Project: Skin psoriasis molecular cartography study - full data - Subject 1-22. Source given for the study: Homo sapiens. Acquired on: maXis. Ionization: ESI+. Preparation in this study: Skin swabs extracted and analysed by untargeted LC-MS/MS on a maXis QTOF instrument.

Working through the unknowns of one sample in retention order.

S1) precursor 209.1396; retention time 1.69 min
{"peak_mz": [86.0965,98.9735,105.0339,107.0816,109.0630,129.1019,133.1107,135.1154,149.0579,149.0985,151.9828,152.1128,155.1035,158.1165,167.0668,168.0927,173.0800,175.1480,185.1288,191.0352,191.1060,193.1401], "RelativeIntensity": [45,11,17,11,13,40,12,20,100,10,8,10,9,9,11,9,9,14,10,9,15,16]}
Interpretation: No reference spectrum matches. No formula scored well. Fragments with one fitting formula: 86.0965 C5H12N+. Commonly read as 86.0965 (leucine or isoleucine immonium), though other structures fit.

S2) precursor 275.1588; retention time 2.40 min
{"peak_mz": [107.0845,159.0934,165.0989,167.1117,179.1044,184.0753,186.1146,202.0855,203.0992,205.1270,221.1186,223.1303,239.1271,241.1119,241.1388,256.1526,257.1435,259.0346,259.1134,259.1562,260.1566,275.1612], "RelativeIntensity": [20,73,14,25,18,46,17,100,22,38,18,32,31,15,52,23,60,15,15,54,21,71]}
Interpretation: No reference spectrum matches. No formula scored well.

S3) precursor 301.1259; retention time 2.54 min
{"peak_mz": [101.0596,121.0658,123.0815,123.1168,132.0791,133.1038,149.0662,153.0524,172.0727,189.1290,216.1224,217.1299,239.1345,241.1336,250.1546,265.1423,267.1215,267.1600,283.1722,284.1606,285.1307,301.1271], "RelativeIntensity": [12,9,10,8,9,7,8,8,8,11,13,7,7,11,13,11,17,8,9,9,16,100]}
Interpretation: Tentative composition C12H22NaO7+. Another ion of the same compound would help confirm this.

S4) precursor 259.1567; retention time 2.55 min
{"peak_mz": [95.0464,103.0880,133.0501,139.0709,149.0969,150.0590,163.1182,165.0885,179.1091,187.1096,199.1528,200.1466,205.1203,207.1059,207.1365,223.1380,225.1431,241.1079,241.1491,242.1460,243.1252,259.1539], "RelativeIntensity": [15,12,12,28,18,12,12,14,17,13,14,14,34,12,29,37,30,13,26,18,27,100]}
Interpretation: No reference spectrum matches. No formula scored well.

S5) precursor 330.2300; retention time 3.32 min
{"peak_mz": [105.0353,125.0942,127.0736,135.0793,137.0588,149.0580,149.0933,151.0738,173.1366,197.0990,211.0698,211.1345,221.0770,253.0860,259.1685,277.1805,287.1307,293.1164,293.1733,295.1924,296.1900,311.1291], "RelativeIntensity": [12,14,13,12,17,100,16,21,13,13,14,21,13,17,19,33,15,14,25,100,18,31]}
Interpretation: Tentative composition C17H32NO5+. A better scan would help confirm this. Some main peaks are unassigned, so the spectrum may be mixed.

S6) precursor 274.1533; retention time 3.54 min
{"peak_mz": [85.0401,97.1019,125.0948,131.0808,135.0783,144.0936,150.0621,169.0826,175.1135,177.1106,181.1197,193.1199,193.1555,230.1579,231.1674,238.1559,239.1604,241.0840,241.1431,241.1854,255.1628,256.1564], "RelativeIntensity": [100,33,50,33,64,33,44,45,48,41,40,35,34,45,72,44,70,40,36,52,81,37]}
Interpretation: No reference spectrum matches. No formula scored well. Fragments with one fitting formula: 131.0808 C5H11N2O2+, 97.1019 C7H13+, 85.0401 C3H5N2O+.

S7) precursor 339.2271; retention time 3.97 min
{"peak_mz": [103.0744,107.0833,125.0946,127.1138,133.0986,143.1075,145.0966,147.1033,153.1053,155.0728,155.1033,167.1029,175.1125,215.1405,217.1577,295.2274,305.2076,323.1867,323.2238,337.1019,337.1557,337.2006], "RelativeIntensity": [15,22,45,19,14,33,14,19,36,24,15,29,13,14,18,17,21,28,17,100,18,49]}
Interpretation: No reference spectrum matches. No formula scored well. Fragments with one fitting formula: 145.0966 C6H13N2O2+, 143.1075 C8H15O2+.

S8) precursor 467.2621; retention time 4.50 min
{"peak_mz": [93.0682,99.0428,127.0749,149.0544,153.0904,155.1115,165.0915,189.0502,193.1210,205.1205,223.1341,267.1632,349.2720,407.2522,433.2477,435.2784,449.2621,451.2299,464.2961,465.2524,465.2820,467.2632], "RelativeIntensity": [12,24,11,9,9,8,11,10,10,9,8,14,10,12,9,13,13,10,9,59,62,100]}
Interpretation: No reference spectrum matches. No formula scored well.

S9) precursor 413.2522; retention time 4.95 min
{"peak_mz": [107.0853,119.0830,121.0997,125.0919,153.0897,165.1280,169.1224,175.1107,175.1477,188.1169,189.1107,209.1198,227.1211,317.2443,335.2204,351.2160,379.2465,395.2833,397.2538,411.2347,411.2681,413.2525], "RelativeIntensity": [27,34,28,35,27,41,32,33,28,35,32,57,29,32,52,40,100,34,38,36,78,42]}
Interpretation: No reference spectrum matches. No formula scored well. Fragments with one fitting formula: 165.1280 C11H17O+, 107.0853 C8H11+.

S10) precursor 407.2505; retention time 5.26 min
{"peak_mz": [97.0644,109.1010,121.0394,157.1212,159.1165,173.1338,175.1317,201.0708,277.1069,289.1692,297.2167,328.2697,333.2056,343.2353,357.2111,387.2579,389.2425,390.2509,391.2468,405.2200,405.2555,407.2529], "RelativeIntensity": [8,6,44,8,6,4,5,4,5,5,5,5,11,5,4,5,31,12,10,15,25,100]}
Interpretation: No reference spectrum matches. No formula scored well. Mass differences fit CH2O2 + H2O to 343.2353. Fragments with one fitting formula: 159.1165 C12H15+, 109.1010 C8H13+.

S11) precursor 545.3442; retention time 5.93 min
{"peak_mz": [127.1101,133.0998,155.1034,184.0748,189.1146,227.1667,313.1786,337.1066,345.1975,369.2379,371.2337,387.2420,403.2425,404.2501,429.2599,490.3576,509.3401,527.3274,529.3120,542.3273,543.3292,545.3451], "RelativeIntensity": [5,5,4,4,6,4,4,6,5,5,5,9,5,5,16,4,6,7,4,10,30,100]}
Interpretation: Tentative composition C30H50NaO7+.

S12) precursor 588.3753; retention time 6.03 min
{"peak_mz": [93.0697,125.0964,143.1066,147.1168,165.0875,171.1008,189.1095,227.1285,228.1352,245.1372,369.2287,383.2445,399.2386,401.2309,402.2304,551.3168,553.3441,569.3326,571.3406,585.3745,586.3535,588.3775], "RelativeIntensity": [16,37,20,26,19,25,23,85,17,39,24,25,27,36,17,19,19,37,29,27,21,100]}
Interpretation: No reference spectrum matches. No formula scored well. Fragments with one fitting formula: 147.1168 C11H15+, 93.0697 C7H9+.

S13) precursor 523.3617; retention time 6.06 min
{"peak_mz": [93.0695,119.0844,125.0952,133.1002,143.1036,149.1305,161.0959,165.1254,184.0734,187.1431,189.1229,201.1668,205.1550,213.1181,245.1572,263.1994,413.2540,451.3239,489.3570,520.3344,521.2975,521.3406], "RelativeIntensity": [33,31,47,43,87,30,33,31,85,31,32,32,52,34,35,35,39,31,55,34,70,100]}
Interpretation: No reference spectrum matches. No formula scored well. Fragments with one fitting formula: 93.0695 C7H9+.

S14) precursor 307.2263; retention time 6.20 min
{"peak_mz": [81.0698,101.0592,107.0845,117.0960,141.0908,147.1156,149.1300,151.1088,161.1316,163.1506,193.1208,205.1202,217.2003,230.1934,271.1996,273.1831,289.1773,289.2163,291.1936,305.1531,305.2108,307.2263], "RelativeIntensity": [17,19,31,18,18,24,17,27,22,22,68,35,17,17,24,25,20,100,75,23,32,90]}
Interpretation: Composition C19H31O3+; not identified further.

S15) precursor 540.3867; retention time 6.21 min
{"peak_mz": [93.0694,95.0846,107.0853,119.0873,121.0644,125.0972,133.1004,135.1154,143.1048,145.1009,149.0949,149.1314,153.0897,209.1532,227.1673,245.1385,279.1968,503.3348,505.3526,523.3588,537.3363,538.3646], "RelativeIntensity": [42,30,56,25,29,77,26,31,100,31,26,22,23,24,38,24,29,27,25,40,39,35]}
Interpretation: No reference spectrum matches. No formula scored well. Mass differences fit NH3 to 523.3588. Fragments with one fitting formula: 145.1009 C11H13+, 125.0972 C8H13O+, 107.0853 C8H11+, 93.0694 C7H9+.

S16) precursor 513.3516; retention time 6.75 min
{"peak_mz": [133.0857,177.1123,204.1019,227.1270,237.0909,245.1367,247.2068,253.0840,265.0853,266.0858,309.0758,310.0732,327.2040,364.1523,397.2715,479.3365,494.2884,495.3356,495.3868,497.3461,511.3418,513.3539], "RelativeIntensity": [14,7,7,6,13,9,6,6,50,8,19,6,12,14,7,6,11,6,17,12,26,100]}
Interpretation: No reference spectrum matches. No formula scored well.

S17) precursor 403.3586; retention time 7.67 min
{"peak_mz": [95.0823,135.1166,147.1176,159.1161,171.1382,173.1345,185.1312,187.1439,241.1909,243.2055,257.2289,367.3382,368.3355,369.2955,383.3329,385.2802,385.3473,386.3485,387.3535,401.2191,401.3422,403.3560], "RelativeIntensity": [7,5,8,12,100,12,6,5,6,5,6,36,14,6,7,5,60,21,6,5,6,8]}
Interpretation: Ion C27H47O2+, likely [M+H]+ of C27H46O2; structure open. Class: Steroids and steroid derivatives.
Chance of each structure for C27H46O2 [M+H]+: 4beta-hydroxy-cholesterol (LMST01010014), CC(C)CCCC(C)C1CCC2C3CC=C4C(O)C(O)CCC4(C)C3CCC12C: 25% | 25-Hydroxycholesterol, CC(CCCC(C)(C)O)C1CCC2C3CC=C4CC(O)CCC4(C)C3CCC12C: 14% | 7alpha-Hydroxycholesterol, CC(C)CCCC(C)C1CCC2C3C(O)C=C4CC(O)CCC4(C)C3CCC12C: 13% | CC(C)CCCC(C)C1CCC2C3CC4OC45CC(O)CCC5(C)C3CCC12C: 6% | something else: 42%
Assigned peaks: 135.1166: C10H15+ | 147.1176: C11H15+ | 159.1161: C12H15+ | 171.1382: C10H19O2+ | 185.1312: C14H17+ | 367.3382: C27H43+ | 385.3473: C27H45O+ | 403.3560: C27H47O2+ precursor

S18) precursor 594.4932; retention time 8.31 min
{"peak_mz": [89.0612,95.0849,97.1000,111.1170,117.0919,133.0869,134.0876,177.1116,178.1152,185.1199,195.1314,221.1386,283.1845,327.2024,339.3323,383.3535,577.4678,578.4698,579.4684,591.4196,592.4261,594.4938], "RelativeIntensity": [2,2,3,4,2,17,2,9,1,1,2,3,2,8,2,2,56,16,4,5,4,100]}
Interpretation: [M+NH4]+ of C32H64O8; a weak lead is CCCCCCCCC=CCCCCCCCCOCCOCCOCCOCCOCCOCCOCCO or something close to it. A better scan would help confirm this.
Chance of each structure for C32H64O8 [M+NH4]+: CCCCCCCCC=CCCCCCCCCOCCOCCOCCOCCOCCOCCOCCO: 51% | something else: 49%
Assigned peaks: 97.1000: C7H13+ | 111.1170: C8H15+ | 117.0919: C6H13O2+ | 327.2024: C14H31O8+ | 577.4678: C32H65O8+ | 594.4938: C32H68NO8+ precursor
